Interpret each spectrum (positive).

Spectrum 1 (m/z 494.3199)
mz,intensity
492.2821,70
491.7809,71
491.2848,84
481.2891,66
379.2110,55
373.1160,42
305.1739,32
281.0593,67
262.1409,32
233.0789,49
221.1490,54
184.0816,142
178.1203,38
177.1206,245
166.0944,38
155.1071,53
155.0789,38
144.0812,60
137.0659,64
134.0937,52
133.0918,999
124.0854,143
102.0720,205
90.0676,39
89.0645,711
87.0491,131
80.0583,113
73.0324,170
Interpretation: Small ions: 155.1071 C9H15O2+, 144.0812 C10H10N+. No formula scored well. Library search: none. Retention time: 170 s.

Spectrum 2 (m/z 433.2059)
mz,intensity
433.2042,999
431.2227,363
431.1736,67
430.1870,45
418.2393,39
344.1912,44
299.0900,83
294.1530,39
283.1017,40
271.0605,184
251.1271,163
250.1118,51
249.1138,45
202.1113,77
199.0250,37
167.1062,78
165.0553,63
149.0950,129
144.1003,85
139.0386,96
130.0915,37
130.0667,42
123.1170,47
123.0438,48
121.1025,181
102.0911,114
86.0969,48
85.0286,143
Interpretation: Small ions: 123.1170 C9H15+, 86.0969 C5H12N+, 85.0286 C4H5O2+. No formula scored well. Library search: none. Retention time: 147 s.

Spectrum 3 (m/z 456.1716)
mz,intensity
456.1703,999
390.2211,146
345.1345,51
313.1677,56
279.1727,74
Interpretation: Ion C17H31N5NaO4S2+, likely [M+Na]+ of C17H31N5O4S2; structure open. This ion alone may not settle the call. (p = 0.81). Retention time: 35 s.
Peak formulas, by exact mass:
  313.1677 = C12H26N4NaO2S+
  456.1703 = precursor

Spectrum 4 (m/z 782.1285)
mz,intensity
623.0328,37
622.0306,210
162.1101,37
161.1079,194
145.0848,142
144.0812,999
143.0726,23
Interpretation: Small ions: 161.1079 C10H13N2+, 144.0812 C10H10N+. No formula scored well. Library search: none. Retention time: 93 s.

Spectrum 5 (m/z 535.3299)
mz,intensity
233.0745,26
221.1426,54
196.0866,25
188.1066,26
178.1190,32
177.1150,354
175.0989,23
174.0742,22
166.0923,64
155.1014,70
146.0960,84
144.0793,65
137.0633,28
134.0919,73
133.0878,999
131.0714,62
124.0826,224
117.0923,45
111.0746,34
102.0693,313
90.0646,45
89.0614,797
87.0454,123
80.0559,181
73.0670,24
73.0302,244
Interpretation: Small ions: 146.0960 C10H12N+, 131.0714 C6H11O3+. No formula scored well. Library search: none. Retention time: 179 s.

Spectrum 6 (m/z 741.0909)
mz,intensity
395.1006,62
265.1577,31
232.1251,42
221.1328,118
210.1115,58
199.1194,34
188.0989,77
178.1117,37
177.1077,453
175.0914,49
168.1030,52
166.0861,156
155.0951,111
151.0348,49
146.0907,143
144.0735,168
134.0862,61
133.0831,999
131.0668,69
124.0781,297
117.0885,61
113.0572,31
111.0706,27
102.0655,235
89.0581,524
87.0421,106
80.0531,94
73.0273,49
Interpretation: Small ions: 168.1030 C9H14NO2+, 102.0655 C3H8N3O+. No formula scored well. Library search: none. Retention time: 185 s.

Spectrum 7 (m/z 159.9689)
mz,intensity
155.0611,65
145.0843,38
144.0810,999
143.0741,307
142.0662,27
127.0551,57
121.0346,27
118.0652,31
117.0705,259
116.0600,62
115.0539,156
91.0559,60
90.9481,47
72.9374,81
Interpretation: No formula scored well. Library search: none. Retention time: 91 s.

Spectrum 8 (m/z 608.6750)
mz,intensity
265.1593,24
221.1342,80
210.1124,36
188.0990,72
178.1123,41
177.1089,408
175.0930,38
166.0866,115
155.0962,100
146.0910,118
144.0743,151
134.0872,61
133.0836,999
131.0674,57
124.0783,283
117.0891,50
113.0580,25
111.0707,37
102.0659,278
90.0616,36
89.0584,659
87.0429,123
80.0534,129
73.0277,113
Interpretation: Small ions: 102.0659 C3H8N3O+, 73.0277 C3H5O2+. No formula scored well. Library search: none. Retention time: 180 s.
